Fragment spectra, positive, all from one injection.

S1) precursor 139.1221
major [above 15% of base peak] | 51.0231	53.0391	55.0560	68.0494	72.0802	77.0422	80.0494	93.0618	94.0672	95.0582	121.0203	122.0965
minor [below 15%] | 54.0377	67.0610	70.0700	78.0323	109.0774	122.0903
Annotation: Ion formula probably C8H15N2+. This spectrum alone may not be enough to confirm it. Elutes at 3.0 min.
Peak formulas, by exact mass: 51.0231: C4H3+ (loss of C4H12N2) | 53.0391: C4H5+ (loss of C4H10N2) | 68.0494: C4H6N+ (loss of C4H9N) | 72.0802: C4H10N+ (loss of C4H5N) | 80.0494: C5H6N+ (loss of C3H9N) | 122.0965: C8H12N+ (loss of NH3)

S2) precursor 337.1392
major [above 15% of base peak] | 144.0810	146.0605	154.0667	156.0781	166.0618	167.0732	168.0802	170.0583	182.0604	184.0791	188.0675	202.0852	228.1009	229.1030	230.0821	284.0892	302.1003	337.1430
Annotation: By mass alone: 144.0810 C10H10N+. No formula scored well. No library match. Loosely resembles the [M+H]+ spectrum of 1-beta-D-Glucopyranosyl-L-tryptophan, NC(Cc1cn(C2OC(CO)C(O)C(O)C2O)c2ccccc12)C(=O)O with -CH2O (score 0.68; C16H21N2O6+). Elutes at 3.0 min.

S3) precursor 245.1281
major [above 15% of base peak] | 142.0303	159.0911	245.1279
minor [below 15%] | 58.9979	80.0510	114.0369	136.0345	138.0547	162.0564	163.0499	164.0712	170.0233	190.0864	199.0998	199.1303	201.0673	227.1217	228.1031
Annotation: Ion formula C14H17N2O2+; adduct and structure open. Elutes at 3.0 min.

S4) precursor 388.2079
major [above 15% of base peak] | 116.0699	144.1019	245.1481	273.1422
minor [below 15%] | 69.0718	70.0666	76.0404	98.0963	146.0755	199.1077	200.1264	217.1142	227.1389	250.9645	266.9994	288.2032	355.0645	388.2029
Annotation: By mass alone: 116.0699 C5H10NO2+, 98.0963 C6H12N+. No formula scored well. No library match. Elutes at 3.0 min.

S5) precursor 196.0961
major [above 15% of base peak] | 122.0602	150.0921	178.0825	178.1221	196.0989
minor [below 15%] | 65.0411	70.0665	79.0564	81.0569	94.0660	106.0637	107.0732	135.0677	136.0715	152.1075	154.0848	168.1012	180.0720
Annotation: Likely formula C10H13NO3 ([M+H]+, ion C10H14NO3+). Elutes at 3.0 min.
Peak formulas, by exact mass: 94.0660: C6H8N+ (loss of C4H6O3) | 122.0602: C7H8NO+ (loss of C3H6O2) | 135.0677: C8H9NO+• | 150.0921: C9H12NO+ (loss of CH2O2) | 152.1075: C9H14NO+ (loss of CO2) | 168.1012: C9H14NO2+ (loss of CO) | 196.0989: C10H14NO3+ (precursor)

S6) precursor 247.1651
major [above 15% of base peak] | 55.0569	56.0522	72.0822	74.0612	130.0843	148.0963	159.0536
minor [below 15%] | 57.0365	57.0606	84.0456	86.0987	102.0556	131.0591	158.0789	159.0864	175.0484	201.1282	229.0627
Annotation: By mass alone: 148.0963 C6H14NO3+, 102.0556 C4H8NO2+, 84.0456 C4H6NO+, 74.0612 C3H8NO+. No formula scored well. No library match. Elutes at 3.0 min.

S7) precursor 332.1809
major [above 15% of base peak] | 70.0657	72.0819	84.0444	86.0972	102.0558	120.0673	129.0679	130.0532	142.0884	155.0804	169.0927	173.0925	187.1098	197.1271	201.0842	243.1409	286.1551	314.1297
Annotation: Ion formula probably C14H26N3O6+. Elutes at 3.0 min.
Possible structures for C14H25N3O6 [M+H]+ (probability): Glu-Ala-Leu, CC(C)CC(NC(=O)C(C)NC(=O)C(N)CCC(=O)O)C(=O)O 7% | Ala-Glu-Ile, CCC(C)C(NC(=O)C(CCC(=O)O)NC(=O)C(C)N)C(=O)O 7% | Ile-Glu-Ala, CCC(C)C(N)C(=O)NC(CCC(=O)O)C(=O)NC(C)C(=O)O 6% | none of these 80%
Peak formulas, by exact mass: 70.0657: C4H8N+ | 72.0819: C4H10N+ | 84.0444: C4H6NO+ | 86.0972: C5H12N+ | 102.0558: C4H8NO2+ | 120.0673: C7H8N2+• | 130.0532: C8H6N2+• | 173.0925: C7H13N2O3+ (loss of C7H13NO3) | 187.1098: C11H13N3+•

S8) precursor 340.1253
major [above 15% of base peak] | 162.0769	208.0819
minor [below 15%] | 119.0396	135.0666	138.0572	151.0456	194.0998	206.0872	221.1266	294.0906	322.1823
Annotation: Likely formula C13H17N5O6 ([M+H]+, ion C13H18N5O6+). Class: Purine nucleosides. Elutes at 3.0 min.
Possible structures for C13H17N5O6 [M+H]+ (probability): Loxoribine, C=CCn1c(=O)n(C2OC(CO)C(O)C2O)c2nc(N)nc(O)c21 11% | O=C(O)CNCc1ncnc2c1ncn2C1OC(CO)C(O)C1O 3% | none of these 86%
Peak formulas, by exact mass: 135.0666: C6H7N4+

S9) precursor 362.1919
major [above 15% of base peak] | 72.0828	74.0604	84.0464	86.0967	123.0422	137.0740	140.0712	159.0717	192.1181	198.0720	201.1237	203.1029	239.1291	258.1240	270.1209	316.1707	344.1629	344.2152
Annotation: By mass alone: 86.0967 C5H12N+, 74.0604 C3H8NO+. Possible markers: 86.0967 (leucine or isoleucine immonium). No formula scored well. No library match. Elutes at 3.0 min.

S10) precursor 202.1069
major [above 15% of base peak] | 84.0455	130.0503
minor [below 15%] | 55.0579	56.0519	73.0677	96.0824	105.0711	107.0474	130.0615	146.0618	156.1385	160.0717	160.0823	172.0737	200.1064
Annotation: Likely formula C9H15NO4 ([M+H]+, ion C9H16NO4+). Elutes at 3.0 min.
Peak formulas, by exact mass: 84.0455: C4H6NO+ (loss of C5H10O3) | 130.0503: C5H8NO3+ (loss of C4H8O)

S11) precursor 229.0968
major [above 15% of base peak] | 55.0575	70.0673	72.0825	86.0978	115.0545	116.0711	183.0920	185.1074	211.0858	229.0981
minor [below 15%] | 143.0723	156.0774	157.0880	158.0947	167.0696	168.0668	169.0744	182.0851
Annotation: Ion formula probably C13H13N2O2+. This spectrum alone may not be enough to confirm it. Elutes at 3.0 min.

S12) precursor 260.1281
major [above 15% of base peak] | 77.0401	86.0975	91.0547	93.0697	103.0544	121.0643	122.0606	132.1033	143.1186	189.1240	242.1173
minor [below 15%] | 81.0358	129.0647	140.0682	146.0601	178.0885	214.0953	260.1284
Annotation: Likely formula C15H17NO3 ([M+H]+, ion C15H18NO3+). Elutes at 3.0 min.
Peak formulas, by exact mass: 86.0975: C5H12N+ (loss of C10H6O3) | 91.0547: C7H7+ (loss of C8H11NO3) | 93.0697: C7H9+ (loss of C8H9NO3) | 103.0544: C8H7+ (loss of C7H11NO3) | 121.0643: C8H9O+ (loss of C7H9NO2) | 122.0606: C7H8NO+ (loss of C8H10O2) | 146.0601: C9H8NO+ (loss of C6H10O2) | 242.1173: C15H16NO2+ (loss of H2O) | 260.1284: C15H18NO3+ (precursor)

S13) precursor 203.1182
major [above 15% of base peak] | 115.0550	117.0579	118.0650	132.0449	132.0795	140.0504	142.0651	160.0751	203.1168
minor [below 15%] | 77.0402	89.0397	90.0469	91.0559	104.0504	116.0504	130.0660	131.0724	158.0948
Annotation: Tentatively 2'-methylspiro[1H-indole-3,3'-pyrrolidine]-2-one, CC1NCCC12C(=O)Nc1ccccc12 or a related isomer (C12H14N2O, [M+H]+). Elutes at 3.0 min.
Possible structures for C12H14N2O [M+H]+ (probability): 2'-methylspiro[1H-indole-3,3'-pyrrolidine]-2-one, CC1NCCC12C(=O)Nc1ccccc12 27% | none of these 73%
Peak formulas, by exact mass: 89.0397: C7H5+ (loss of C5H10N2O) | 104.0504: C7H6N+ (loss of C5H9NO) | 115.0550: C9H7+ (loss of C3H8N2O) | 116.0504: C8H6N+ (loss of C4H9NO) | 117.0579: C8H7N+• | 118.0650: C8H8N+ (loss of C4H7NO) | 130.0660: C9H8N+ (loss of C3H7NO) | 132.0449: C8H6NO+ (loss of C4H9N) | 140.0504: C10H6N+ (loss of C2H9NO) | 142.0651: C10H8N+ (loss of C2H7NO) | 160.0751: C10H10NO+ (loss of C2H5N) | 203.1168: C12H15N2O+ (precursor)

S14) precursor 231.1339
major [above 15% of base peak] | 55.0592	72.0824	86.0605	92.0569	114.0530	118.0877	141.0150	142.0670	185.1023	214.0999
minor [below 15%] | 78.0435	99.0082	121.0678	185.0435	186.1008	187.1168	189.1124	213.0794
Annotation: By mass alone: 99.0082 C4H3O3+, 86.0605 C4H8NO+. No formula scored well. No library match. Elutes at 3.0 min.

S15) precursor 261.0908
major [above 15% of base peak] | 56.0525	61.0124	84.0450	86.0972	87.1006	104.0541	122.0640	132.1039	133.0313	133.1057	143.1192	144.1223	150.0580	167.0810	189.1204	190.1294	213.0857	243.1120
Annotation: Tentatively PyroGlu-Met, CSCCC(NC(=O)C1CCC(=O)N1)C(=O)O or a related isomer (C10H16N2O4S, [M+H]+). Class: Carboxylic acids and derivatives. Elutes at 3.0 min.
Peak formulas, by exact mass: 84.0450: C4H6NO+ (loss of C6H11NO3S) | 86.0972: C5H12N+ (loss of C5H5NO4S) | 104.0541: C4H10NS+ (loss of C6H7NO4) | 122.0640: C4H12NOS+ (loss of C6H5NO3) | 133.0313: C5H9O2S+ (loss of C5H8N2O2) | 133.1057: C7H17S+ (loss of C3N2O4) | 143.1192: C7H15N2O+ (loss of C3H2O3S) | 150.0580: C5H12NO2S+ (loss of C5H5NO2) | 167.0810: C8H11N2O2+ (loss of C2H6O2S)

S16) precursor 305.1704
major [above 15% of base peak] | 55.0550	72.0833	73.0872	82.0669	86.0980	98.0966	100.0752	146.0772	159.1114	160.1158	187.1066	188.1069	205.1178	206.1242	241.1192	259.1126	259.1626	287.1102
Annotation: By mass alone: 98.0966 C6H12N+, 55.0550 C4H7+. No formula scored well. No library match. Elutes at 3.0 min.

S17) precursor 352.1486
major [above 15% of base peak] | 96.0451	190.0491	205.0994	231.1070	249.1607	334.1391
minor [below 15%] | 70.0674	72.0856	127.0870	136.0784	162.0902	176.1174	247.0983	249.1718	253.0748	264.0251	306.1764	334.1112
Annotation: Neutral losses: H2O to 334.1391, C6H8O6 to 176.1174. By mass alone: 96.0451 C5H6NO+. No formula scored well. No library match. Elutes at 3.0 min.

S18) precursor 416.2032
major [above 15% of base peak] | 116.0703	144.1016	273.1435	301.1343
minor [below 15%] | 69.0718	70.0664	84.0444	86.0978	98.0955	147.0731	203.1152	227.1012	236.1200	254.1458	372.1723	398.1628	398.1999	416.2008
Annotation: Ion formula probably C18H30N3O8+. Elutes at 3.1 min.
Peak formulas, by exact mass: 70.0664: C4H8N+ | 98.0955: C6H12N+ | 116.0703: C5H10NO2+ | 144.1016: C7H14NO2+ | 273.1435: C12H21N2O5+ (loss of C6H9NO3) | 416.2008: C18H30N3O8+ (precursor)

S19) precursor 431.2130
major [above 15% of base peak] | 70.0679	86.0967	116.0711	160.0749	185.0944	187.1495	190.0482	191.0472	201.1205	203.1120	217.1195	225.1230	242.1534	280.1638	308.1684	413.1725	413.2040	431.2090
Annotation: Neutral losses: H2O to 413.2040. By mass alone: 116.0711 C5H10NO2+, 86.0967 C5H12N+. Possible markers: 86.0967 (leucine or isoleucine immonium). No formula scored well. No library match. Elutes at 3.1 min.

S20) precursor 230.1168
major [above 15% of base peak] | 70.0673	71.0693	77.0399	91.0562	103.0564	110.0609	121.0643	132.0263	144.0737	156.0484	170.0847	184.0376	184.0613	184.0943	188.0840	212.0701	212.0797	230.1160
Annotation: By mass alone: 110.0609 C6H8NO+. No formula scored well. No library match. Elutes at 3.1 min.

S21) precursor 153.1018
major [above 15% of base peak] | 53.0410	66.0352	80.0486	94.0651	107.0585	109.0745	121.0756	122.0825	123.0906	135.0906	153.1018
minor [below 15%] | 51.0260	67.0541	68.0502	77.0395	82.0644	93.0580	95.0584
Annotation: Ion formula probably C8H13N2O+. This spectrum alone may not be enough to confirm it. Elutes at 3.1 min.

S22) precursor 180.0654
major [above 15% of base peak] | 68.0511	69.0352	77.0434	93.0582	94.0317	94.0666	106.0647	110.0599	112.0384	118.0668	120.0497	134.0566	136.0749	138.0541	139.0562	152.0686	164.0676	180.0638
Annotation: Likely formula C9H9NO3 ([M+H]+, ion C9H10NO3+). Elutes at 3.1 min.

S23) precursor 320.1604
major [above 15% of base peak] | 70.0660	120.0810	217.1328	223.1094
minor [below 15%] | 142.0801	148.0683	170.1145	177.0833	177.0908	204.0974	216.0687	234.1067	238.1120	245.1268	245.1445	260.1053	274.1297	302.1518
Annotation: Likely Pro-Phe-Gly, O=C(O)CNC(=O)C(Cc1ccccc1)NC(=O)C1CCCN1 or a close isomer (C16H21N3O4, [M+H]+). Class: Polypeptides. Elutes at 3.1 min.
Possible structures for C16H21N3O4 [M+H]+ (probability): Pro-Phe-Gly, O=C(O)CNC(=O)C(Cc1ccccc1)NC(=O)C1CCCN1 74% | none of these 26%
Peak formulas, by exact mass: 70.0660: C4H8N+ | 120.0810: C8H10N+ | 204.0974: C7H14N3O4+ (loss of C9H8) | 217.1328: C13H17N2O+ (loss of C3H5NO3) | 223.1094: C11H15N2O3+ (loss of C5H7NO) | 260.1053: C15H16O4+• | 302.1518: C16H20N3O3+ (loss of H2O)

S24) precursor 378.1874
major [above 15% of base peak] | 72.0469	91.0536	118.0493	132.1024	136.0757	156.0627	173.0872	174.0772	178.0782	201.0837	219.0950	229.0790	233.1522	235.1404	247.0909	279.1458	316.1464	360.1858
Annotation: By mass alone: 118.0493 C4H8NO3+. No formula scored well. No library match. Elutes at 3.1 min.

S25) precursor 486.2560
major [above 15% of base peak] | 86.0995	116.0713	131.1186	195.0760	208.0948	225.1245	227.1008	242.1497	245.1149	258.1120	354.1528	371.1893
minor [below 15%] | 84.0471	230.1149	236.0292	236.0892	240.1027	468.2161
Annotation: By mass alone: 131.1186 C6H15N2O+, 116.0713 C5H10NO2+. No formula scored well. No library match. Elutes at 3.1 min.

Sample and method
Source given for the study: vinegar
Acquired on: Agilent 5977B,  TripleTOF5600
Sample metadata: material: commercial vinegar
Data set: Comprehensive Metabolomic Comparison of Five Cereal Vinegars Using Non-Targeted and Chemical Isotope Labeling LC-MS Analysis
